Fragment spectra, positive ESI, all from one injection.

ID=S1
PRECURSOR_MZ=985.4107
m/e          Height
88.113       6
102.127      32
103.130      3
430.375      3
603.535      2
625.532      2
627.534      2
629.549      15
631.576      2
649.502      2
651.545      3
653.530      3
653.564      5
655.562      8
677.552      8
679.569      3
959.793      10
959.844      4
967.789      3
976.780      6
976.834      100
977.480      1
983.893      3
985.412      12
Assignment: Low-mass fragments fit 102.127 C6H16N+, 88.113 C5H14N+. Eluted at 10.6 min.

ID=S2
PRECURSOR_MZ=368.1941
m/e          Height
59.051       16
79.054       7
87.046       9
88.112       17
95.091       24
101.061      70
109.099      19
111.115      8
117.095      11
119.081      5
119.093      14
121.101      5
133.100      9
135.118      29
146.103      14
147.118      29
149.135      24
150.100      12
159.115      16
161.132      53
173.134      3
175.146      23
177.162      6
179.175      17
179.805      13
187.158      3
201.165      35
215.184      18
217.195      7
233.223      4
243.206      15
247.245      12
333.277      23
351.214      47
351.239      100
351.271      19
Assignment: Low-mass fragments fit 161.132 C12H17+, 147.118 C11H15+, 121.101 C9H13+, 119.081 C4H11N2O2+, 101.061 C5H9O2+, 88.112 C5H14N+, 79.054 C6H7+. Eluted at 10.6 min.

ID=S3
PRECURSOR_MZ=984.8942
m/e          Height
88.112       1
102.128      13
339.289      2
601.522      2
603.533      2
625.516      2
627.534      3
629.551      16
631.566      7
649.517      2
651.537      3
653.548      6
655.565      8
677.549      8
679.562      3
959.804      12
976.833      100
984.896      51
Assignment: Ion formula probably C63H118NO6+. Much of the strong signal is not assigned to this ion. Eluted at 10.6 min.

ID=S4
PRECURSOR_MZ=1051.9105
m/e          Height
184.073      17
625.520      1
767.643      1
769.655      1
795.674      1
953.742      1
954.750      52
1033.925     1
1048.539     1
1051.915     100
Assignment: Ion formula probably C63H124N2O7P+. Eluted at 10.2 min.

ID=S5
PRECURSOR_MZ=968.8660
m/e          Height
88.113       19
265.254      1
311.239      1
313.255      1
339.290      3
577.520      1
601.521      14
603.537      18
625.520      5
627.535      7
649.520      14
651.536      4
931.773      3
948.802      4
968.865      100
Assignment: Ion formula probably C62H114NO6+. Eluted at 10.4 min.
Assigned peaks: 968.865 precursor | 627.535 C41H71O4+ | 625.520 C41H69O4+ | 603.537 C39H71O4+ | 601.521 C39H69O4+ | 577.520 C37H69O4+ | 339.290 C21H39O3+ | 265.254 C18H33O+

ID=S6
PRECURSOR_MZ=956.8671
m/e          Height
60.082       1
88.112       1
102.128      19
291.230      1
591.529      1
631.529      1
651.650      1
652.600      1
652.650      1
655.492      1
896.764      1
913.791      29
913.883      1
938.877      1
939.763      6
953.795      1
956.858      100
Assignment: Ion formula probably C61H114NO6+. A better scan would help confirm this. Eluted at 10.3 min.

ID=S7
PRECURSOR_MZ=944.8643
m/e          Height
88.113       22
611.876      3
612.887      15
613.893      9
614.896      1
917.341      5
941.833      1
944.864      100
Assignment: Ion formula C60H114NO6+; adduct and structure open. A better scan would help confirm this. Eluted at 10.5 min.

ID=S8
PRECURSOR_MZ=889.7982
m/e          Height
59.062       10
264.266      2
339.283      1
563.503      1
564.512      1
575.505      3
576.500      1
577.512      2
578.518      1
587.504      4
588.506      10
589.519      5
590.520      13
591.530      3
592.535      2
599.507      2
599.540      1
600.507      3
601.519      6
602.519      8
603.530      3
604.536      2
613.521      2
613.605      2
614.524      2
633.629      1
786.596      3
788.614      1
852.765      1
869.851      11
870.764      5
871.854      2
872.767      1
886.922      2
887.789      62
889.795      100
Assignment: Ion formula C55H105N2O6+; adduct and structure open. Another ion of the same compound would help confirm this. Eluted at 10.4 min.

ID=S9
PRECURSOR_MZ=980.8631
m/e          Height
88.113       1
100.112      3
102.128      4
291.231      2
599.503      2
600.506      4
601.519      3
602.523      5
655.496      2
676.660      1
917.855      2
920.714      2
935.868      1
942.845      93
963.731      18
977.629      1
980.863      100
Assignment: Ion formula probably C63H114NO6+. Likely class: Glycerolipids. Eluted at 10.3 min.
Assigned peaks: 980.863 precursor | 942.845 C60H112NO6+

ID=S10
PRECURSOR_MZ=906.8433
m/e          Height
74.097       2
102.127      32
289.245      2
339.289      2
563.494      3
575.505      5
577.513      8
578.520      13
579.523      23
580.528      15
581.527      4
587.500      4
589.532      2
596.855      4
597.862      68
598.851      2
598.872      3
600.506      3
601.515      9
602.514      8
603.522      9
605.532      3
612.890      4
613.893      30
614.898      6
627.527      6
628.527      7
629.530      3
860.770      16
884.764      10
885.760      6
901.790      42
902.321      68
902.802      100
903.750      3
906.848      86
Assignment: Ion formula probably C57H110NO6+. The selected precursor is its M+2 isotope peak. Eluted at 10.4 min.

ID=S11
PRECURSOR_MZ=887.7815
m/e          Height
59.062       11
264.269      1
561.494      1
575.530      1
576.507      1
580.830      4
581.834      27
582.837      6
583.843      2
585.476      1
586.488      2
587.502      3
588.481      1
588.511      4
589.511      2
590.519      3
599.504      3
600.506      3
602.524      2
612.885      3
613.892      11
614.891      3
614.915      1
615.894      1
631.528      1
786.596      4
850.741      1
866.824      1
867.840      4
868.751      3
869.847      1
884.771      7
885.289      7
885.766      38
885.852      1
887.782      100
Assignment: Ion formula probably C55H103N2O6+. Another ion of the same compound would help confirm this. Eluted at 10.2 min.

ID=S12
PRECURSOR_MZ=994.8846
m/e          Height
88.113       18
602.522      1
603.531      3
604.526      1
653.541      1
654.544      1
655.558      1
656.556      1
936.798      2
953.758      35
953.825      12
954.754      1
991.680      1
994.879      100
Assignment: Ion formula probably C64H116NO6+. A better scan would help confirm this. Eluted at 10.4 min.

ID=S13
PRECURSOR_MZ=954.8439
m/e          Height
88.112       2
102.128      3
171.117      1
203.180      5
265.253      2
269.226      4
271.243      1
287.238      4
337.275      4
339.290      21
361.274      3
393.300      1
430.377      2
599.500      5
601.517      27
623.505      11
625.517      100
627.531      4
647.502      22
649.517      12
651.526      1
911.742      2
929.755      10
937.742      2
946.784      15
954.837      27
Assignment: Ion C61H112NO6+, likely [M+NH4]+ of C61H108O6; structure open. Likely class: Glycerolipids. Eluted at 10.2 min.
Assigned peaks: 954.837 precursor | 625.517 C41H69O4+ | 601.517 C39H69O4+ | 599.500 C39H67O4+ | 339.290 C21H39O3+ | 287.238 C20H31O+ | 269.226 C20H29+ | 203.180 C15H23+

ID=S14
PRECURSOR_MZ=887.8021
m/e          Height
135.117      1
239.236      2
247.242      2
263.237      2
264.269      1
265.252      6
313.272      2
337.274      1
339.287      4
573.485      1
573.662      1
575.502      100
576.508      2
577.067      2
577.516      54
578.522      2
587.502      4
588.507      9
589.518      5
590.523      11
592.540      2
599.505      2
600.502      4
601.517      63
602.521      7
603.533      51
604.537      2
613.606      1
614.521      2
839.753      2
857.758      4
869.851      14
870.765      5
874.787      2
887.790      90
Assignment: Ion C57H107O6+, likely [M+H]+ of C57H106O6; structure open. Eluted at 10.4 min.
Assigned peaks: 857.758 C55H101O6+ | 603.533 C39H71O4+ | 601.517 C39H69O4+ | 590.523 C38H70O4+• | 589.518 C38H69O4+ | 587.502 C38H67O4+ | 577.516 C37H69O4+ | 575.502 C37H67O4+ | 265.252 C18H33O+

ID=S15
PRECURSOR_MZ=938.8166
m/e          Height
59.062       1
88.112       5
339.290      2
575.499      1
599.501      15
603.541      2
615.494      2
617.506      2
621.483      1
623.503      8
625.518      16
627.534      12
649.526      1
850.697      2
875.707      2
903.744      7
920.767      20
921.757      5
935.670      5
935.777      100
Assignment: Ion formula C60H108NO6+; adduct and structure open. Eluted at 10.0 min.

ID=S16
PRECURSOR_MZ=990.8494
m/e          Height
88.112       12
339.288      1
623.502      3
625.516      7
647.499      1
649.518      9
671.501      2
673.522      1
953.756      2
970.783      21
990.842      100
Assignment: Ion formula probably C64H112NO6+. Eluted at 10.2 min.
Assigned peaks: 990.842 precursor | 649.518 C43H69O4+ | 625.516 C41H69O4+ | 623.502 C41H67O4+ | 339.288 C21H39O3+

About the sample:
Sample origin: Mus musculus
Study design: Mouse dams were fed control, Mediterranean or Western high-fat diets, with or without bisphenol A, before and during pregnancy and lactation. Offspring were weaned onto control diet and their plasma was profiled by untargeted LC-MS at 10 months. The study asks whether prenatal diet affects metabolic programming.
Sample: material: plasma; treatment: maternal control diet, no BPA; time: 10 months
Study: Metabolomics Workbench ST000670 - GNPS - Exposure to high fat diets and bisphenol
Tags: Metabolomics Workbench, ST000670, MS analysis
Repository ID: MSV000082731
